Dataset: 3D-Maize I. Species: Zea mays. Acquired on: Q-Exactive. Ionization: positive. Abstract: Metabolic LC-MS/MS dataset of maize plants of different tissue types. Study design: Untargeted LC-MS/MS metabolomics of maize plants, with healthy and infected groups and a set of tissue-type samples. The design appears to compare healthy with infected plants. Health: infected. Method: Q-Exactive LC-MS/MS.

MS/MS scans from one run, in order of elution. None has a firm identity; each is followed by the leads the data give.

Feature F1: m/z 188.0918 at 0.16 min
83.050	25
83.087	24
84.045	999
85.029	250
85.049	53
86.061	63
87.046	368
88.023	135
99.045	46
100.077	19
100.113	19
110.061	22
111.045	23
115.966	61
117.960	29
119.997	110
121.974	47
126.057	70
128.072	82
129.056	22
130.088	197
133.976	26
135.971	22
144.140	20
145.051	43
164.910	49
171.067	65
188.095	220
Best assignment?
The ion is C8H14NO4+. A better scan would help confirm this. Estimated probability 0.98.
Candidates for C8H15NO5 [M+H-H2O]+, with the chance of each: 2-(Acetylamino)-2,6-Dideoxy-Alpha-Galactopyranose, CC(=O)NC1C(O)OC(C)C(O)C1O: 0.39 | N-(3,4,5-trihydroxy-6-methyloxan-2-yl)acetamide, CC(=O)NC1OC(C)C(O)C(O)C1O: 0.04 | not listed: 0.57
Annotated peaks: 145.051 = C6H9O4+ (loss of C2H5N) | 99.045 = C5H7O2+ (loss of C3H7NO2) | 85.029 = C4H5O2+ | 84.045 = C4H6NO+

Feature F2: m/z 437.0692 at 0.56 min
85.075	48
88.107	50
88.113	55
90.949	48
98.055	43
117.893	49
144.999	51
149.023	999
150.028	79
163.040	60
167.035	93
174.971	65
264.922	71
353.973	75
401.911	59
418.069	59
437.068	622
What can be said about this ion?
Ion C14H22KO13+, likely [M+K]+ of C14H22O13; structure open. Another ion of the same compound would help confirm this. Estimated probability 0.86.
Annotated peaks: 437.068 = C14H22KO13+ (precursor) | 264.922 = C4H2KO11+ | 167.035 = C8H7O4+ | 163.040 = C9H7O3+ | 149.023 = C8H5O3+

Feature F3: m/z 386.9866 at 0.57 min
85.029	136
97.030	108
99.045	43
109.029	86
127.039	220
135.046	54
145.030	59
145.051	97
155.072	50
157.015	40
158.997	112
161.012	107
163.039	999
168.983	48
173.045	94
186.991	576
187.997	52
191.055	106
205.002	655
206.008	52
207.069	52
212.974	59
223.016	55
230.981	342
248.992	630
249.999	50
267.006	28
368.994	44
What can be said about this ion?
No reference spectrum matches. No formula scored well. Fragments with one fitting formula: 127.039 C6H7O3+, 109.029 C6H5O2+, 85.029 C4H5O2+.
